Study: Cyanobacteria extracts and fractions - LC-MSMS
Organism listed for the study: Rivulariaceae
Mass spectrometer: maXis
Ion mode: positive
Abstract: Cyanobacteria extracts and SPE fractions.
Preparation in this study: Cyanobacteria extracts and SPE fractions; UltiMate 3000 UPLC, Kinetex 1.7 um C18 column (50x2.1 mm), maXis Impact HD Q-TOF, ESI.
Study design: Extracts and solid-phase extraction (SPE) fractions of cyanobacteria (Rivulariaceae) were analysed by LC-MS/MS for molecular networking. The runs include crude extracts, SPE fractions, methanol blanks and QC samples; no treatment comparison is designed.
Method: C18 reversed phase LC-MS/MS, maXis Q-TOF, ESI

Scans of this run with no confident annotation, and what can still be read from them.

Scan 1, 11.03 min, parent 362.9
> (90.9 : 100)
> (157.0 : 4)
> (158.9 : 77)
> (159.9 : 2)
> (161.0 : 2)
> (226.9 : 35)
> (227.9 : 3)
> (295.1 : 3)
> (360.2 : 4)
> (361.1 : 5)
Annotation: Reads as inorganic or metal-containing ion. This scan alone may not settle the call. Confidence 0.63.

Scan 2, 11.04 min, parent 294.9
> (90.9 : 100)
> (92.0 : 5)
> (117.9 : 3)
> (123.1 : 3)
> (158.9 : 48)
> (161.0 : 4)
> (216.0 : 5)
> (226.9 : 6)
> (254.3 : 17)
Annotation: Reads as inorganic or metal-containing ion. This scan alone may not settle the call. Confidence 0.74.

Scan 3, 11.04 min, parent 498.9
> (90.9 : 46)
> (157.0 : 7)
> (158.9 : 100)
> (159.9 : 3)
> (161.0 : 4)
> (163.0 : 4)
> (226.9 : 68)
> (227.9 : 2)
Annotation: Reads as inorganic or metal-containing ion. This scan alone may not settle the call. Confidence 0.63.

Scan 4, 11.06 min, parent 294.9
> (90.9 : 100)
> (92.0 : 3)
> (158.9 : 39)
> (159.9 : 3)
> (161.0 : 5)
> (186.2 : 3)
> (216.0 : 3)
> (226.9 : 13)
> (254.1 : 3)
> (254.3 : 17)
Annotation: Reads as inorganic or metal-containing ion. This scan alone may not settle the call. Confidence 0.57.

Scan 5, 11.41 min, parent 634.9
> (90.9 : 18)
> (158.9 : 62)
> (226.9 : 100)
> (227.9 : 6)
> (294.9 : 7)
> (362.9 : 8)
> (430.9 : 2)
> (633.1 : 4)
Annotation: Reads as inorganic or metal-containing ion. This scan alone may not settle the call. Confidence 0.74.

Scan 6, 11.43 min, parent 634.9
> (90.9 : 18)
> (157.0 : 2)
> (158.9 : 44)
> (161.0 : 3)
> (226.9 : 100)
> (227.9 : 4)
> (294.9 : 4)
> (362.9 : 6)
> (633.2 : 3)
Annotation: Reads as inorganic or metal-containing ion. This scan alone may not settle the call. Confidence 0.75.

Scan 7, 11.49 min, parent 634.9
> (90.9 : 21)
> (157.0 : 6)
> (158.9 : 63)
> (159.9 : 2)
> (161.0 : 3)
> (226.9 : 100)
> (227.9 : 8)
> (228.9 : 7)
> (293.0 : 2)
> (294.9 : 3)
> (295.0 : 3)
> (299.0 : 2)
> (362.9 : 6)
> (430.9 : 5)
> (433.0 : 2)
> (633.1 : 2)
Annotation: Reads as inorganic or metal-containing ion. This scan alone may not settle the call. Confidence 0.62.

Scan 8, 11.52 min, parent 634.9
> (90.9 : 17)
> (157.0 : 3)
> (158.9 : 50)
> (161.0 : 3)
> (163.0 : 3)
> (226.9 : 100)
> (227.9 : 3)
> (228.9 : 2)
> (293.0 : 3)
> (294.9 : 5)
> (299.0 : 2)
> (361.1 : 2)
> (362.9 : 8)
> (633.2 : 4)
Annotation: Reads as inorganic or metal-containing ion. This scan alone may not settle the call. Confidence 0.71.

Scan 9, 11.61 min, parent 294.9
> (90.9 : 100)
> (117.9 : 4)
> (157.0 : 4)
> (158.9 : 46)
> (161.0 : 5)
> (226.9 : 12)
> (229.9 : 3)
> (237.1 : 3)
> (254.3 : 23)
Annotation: Reads as inorganic or metal-containing ion. This scan alone may not settle the call. Confidence 0.56.

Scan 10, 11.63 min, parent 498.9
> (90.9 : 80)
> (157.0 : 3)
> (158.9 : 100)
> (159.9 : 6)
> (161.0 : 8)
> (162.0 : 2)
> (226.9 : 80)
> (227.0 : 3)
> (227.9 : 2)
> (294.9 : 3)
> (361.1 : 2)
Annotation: Reads as inorganic or metal-containing ion. This scan alone may not settle the call. Confidence 0.60.

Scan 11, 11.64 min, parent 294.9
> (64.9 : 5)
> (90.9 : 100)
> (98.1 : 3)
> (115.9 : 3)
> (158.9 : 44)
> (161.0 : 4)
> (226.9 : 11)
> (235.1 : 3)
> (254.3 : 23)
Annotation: Reads as inorganic or metal-containing ion. This scan alone may not settle the call. Confidence 0.58.

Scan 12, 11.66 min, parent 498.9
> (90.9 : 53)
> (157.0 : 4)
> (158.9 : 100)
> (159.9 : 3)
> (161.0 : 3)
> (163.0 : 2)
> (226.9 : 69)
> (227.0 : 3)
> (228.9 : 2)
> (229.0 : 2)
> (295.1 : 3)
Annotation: Reads as inorganic or metal-containing ion. This scan alone may not settle the call. Confidence 0.51.

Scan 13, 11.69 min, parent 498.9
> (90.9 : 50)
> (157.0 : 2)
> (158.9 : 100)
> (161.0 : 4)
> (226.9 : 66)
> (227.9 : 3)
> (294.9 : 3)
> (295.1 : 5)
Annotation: Reads as inorganic or metal-containing ion. This scan alone may not settle the call. Confidence 0.60.

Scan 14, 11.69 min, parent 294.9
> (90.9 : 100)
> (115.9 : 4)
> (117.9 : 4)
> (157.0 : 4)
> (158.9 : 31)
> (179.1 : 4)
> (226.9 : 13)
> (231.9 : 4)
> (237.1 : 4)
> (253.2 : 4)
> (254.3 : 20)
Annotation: Reads as inorganic or metal-containing ion. This scan alone may not settle the call. Confidence 0.58.

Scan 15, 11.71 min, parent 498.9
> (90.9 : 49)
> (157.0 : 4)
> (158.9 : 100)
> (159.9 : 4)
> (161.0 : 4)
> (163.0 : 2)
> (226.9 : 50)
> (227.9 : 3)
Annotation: Reads as inorganic or metal-containing ion. This scan alone may not settle the call. Confidence 0.65.

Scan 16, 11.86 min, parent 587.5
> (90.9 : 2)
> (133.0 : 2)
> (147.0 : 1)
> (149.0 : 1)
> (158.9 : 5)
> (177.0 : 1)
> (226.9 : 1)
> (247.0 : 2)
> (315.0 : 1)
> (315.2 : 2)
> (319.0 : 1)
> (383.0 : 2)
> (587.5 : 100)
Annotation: Reads as inorganic or metal-containing ion. This scan alone may not settle the call. Confidence 0.76.

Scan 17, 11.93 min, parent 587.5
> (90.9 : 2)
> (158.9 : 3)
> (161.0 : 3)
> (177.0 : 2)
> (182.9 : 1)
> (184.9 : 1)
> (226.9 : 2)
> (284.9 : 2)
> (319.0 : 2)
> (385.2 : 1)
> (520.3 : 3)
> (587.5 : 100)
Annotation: Reads as inorganic or metal-containing ion. This scan alone may not settle the call. Confidence 0.78.

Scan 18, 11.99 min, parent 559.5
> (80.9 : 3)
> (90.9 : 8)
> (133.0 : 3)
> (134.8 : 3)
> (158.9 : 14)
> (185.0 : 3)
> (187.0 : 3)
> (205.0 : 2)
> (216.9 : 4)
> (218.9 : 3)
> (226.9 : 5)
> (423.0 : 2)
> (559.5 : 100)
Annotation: Reads as inorganic or metal-containing ion. This scan alone may not settle the call. Confidence 0.55.

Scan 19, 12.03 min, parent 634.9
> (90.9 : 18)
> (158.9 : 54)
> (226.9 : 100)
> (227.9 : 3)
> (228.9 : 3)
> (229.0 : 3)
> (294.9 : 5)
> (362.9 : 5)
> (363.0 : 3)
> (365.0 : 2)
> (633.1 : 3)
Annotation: Reads as inorganic or metal-containing ion. This scan alone may not settle the call. Confidence 0.76.
